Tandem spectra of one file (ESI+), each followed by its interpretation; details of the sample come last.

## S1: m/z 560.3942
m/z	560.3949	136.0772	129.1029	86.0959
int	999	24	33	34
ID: Ion formula probably C33H54NO6+. Another ion of the same compound would help confirm this. Retention time: 277 s.

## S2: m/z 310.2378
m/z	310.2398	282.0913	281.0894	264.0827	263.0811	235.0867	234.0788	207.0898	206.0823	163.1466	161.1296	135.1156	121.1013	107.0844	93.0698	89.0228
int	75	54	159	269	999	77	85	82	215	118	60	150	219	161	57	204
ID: Composition C18H32NO3+; not identified further. A better scan would help confirm this. Some main peaks are unassigned, so the spectrum may be mixed. Retention time: 280 s.

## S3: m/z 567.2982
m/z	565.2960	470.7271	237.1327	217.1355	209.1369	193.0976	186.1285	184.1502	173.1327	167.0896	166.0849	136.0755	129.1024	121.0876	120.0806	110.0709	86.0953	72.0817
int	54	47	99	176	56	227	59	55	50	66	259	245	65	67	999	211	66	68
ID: Small ions: 136.0755 C8H10NO+, 120.0806 C8H10N+, 110.0709 C5H8N3+. Retention time: 285 s.

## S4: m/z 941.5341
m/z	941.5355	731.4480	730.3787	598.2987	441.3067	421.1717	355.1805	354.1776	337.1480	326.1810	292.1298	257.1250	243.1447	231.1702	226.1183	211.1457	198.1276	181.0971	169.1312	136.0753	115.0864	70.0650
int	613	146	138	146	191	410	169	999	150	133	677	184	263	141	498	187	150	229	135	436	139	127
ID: Small ions: 115.0864 C5H11N2O+, 70.0650 C4H8N+. Retention time: 293 s.

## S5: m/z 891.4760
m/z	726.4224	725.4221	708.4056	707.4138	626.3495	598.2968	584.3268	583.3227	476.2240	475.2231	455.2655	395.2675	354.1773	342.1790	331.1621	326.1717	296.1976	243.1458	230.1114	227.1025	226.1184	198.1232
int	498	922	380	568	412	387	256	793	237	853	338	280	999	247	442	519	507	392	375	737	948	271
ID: Unknown. Retention time: 295 s.

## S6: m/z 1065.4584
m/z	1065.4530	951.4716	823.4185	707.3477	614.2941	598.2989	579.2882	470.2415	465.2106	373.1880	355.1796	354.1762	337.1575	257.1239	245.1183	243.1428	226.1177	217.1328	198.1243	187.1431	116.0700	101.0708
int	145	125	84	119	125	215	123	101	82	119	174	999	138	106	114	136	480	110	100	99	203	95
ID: Small ions: 116.0700 C5H10NO2+, 101.0708 C4H9N2O+. Retention time: 303 s.

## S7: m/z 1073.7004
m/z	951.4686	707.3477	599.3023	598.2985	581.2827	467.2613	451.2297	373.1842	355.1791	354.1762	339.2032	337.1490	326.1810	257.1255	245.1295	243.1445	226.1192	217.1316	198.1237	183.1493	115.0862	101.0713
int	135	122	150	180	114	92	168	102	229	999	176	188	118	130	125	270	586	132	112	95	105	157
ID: Small ions: 115.0862 C5H11N2O+, 101.0713 C4H9N2O+. Retention time: 304 s.

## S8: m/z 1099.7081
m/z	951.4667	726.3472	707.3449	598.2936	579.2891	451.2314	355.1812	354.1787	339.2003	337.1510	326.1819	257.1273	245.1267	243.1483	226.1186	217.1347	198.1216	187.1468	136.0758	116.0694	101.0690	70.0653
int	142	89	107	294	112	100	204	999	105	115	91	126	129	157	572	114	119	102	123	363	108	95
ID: Small ions: 136.0758 C8H10NO+, 70.0653 C4H8N+. Retention time: 305 s.

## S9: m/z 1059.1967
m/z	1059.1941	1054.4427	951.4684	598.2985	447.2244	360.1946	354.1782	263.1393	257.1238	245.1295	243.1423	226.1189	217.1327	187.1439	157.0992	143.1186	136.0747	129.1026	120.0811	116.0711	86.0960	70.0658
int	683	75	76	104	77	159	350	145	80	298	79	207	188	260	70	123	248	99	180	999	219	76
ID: Small ions: 120.0811 C8H10N+, 116.0711 C5H10NO2+, 86.0960 C5H12N+. Retention time: 308 s.

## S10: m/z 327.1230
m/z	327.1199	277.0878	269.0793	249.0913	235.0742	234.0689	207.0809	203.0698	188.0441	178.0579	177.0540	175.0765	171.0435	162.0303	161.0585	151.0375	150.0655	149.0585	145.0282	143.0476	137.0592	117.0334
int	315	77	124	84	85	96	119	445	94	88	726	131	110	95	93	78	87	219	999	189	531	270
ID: Assigned ions: 177.0540 C10H9O3+, 145.0282 C9H5O2+, 137.0592 C8H9O2+. Tentatively 1,5-Bis(4-hydroxy-3-methoxyphenyl)-1,4-pentadien-3-one, COc1cc(C=CC(=O)C=Cc2ccc(O)c(OC)c2)ccc1O (C19H18O5, [M+H]+). Class: Cinnamic acids and derivatives. Estimated probability 0.58. Retention time: 316 s.
Chance of each structure for C19H18O5 [M+H]+: 0.58 1,5-Bis(4-hydroxy-3-methoxyphenyl)-1,4-pentadien-3-one, COc1cc(C=CC(=O)C=Cc2ccc(O)c(OC)c2)ccc1O | 0.09 1,5-bis(2-hydroxy-5-methoxyphenyl)penta-1,4-dien-3-one, COc1ccc(O)c(C=CC(=O)C=Cc2cc(OC)ccc2O)c1 | 0.33 not listed

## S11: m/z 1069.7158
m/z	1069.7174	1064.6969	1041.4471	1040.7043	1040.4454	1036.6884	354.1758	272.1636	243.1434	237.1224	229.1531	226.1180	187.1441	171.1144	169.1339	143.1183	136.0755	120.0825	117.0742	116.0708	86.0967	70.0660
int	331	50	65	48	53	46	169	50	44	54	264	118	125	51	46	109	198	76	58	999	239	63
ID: Small ions: 136.0755 C8H10NO+, 116.0708 C5H10NO2+, 86.0967 C5H12N+. Retention time: 317 s.

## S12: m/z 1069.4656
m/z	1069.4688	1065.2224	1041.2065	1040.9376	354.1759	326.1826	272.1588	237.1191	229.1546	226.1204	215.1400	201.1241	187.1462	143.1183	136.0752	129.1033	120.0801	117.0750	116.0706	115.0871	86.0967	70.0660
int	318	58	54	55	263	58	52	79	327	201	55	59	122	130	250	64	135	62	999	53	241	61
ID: Small ions: 120.0801 C8H10N+, 116.0706 C5H10NO2+, 86.0967 C5H12N+. Retention time: 317 s.

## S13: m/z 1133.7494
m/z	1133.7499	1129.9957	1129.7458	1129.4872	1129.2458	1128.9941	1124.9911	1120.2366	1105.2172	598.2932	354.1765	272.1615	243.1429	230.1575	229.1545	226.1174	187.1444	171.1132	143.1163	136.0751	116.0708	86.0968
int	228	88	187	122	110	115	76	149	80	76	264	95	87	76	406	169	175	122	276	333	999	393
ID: Small ions: 116.0708 C5H10NO2+, 86.0968 C5H12N+. Retention time: 318 s.

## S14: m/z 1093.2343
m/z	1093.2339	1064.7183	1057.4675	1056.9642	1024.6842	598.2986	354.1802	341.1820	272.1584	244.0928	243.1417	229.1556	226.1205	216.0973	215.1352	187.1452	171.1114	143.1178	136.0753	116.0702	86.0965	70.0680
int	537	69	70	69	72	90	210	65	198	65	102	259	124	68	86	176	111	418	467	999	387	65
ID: Small ions: 143.1178 C7H15N2O+, 116.0702 C5H10NO2+, 86.0965 C5H12N+. Retention time: 324 s.

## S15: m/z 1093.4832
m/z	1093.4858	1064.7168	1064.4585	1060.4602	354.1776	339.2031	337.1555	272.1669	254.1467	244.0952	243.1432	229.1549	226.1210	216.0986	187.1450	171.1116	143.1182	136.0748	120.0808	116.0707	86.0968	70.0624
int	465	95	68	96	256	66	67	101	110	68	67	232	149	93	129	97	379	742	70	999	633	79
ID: Small ions: 143.1182 C7H15N2O+, 116.0707 C5H10NO2+, 86.0968 C5H12N+. Retention time: 326 s.

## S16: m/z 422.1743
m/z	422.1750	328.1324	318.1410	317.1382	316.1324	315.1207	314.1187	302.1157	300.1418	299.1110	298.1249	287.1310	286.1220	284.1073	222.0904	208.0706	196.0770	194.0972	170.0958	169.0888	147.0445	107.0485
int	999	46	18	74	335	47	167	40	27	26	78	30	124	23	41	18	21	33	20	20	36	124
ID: Formula candidates: C20H28N3O5S+, score 0.67. Top candidate: [M+H]+ of C20H27N3O5S. Assuming C20H28N3O5S+: fragments: 328.1324 C14H22N3O4S+, 316.1324 C13H22N3O4S+, 302.1157 C12H20N3O4S+, 298.1249 C18H20NOS+, 286.1220 C12H20N3O3S+, 107.0485 C7H7O+. Retention time: 327 s.

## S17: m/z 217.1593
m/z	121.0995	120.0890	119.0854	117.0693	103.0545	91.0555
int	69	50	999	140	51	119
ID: Fragments: 119.0854 C9H11+, 117.0693 C9H9+, 103.0545 C8H7+. [M+H]+ of C15H20O; a weak lead is ar-Turmerone, CC(C)=CC(=O)CC(C)c1ccc(C)cc1 or something close to it. Class: Prenol lipids. Estimated probability 0.50. Retention time: 339 s.
Chance of each structure for C15H20O [M+H]+: 0.47 ar-Turmerone, CC(C)=CC(=O)CC(C)c1ccc(C)cc1 | 0.53 not listed

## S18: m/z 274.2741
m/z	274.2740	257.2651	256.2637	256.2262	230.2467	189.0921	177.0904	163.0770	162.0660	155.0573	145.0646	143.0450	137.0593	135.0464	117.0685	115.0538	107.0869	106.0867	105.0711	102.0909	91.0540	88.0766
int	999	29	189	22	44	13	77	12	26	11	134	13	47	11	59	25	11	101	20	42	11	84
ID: Precursor loses H2O to 256.2637. Fragment formulas: 256.2637 C16H34NO+, 106.0867 C4H12NO2+. Composition C16H36NO2+; not identified further. Estimated probability 0.99. Retention time: 347 s.
Chance of each structure: 0.23 Palmitic acid, CCCCCCCCCCCCCCCC(=O)O as [M+NH4]+ | 0.17 Lauryldiethanolamine, CCCCCCCCCCCCN(CCO)CCO as [M+H]+ | 0.60 not listed

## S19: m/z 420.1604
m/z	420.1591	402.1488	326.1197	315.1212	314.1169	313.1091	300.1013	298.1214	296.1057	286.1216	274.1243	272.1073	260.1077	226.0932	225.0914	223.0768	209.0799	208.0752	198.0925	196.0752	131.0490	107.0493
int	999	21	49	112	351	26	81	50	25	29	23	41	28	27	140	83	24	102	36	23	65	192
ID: Likely metal adduct ion. Estimated probability 0.61. Retention time: 354 s.

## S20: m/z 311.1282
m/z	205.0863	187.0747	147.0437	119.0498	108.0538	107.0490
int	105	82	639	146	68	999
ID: Tentatively 5-hydroxy-1,7-bis(4-hydroxyphenyl)hepta-4,6-dien-3-one, O=C(C=C(O)C=Cc1ccc(O)cc1)CCc1ccc(O)cc1 (C19H18O4, [M+H]+). Class: Diarylheptanoids. Estimated probability 0.70. Retention time: 354 s.
Chance of each structure for C19H18O4 [M+H]+: 0.70 5-hydroxy-1,7-bis(4-hydroxyphenyl)hepta-4,6-dien-3-one, O=C(C=C(O)C=Cc1ccc(O)cc1)CCc1ccc(O)cc1 | 0.05 O=C1C=C(c2ccc(O)cc2)OC(CCc2ccc(O)cc2)C1 | 0.25 not listed

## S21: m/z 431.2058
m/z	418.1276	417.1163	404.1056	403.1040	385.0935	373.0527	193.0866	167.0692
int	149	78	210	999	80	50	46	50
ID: Ion formula probably C24H31O7+. A better scan would help confirm this. Some main peaks are unassigned, so the spectrum may be mixed. Retention time: 356 s.

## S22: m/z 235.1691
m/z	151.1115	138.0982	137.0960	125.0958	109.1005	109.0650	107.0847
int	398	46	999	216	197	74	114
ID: Fragment formulas: 151.1115 C10H15O+, 137.0960 C9H13O+, 125.0958 C8H13O+, 109.1005 C8H13+. C15H23O2+; most likely C15H22O2 as [M+H]+. No structure assigned. Estimated probability 0.89. Retention time: 357 s.
Chance of each structure for C15H22O2 [M+H]+: 0.29 CC(C)=CC(=O)CC(C)C1CCC(C)=CC1=O | 0.71 not listed

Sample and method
Source given for the study: food metagenome
MS platform: maXis
Study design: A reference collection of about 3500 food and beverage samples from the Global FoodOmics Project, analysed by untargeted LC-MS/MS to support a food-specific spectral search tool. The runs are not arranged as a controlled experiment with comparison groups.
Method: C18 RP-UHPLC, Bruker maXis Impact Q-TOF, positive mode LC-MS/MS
Material: food and beverage
Extract: ethanol
Title: Global Foodomics dataset 3500
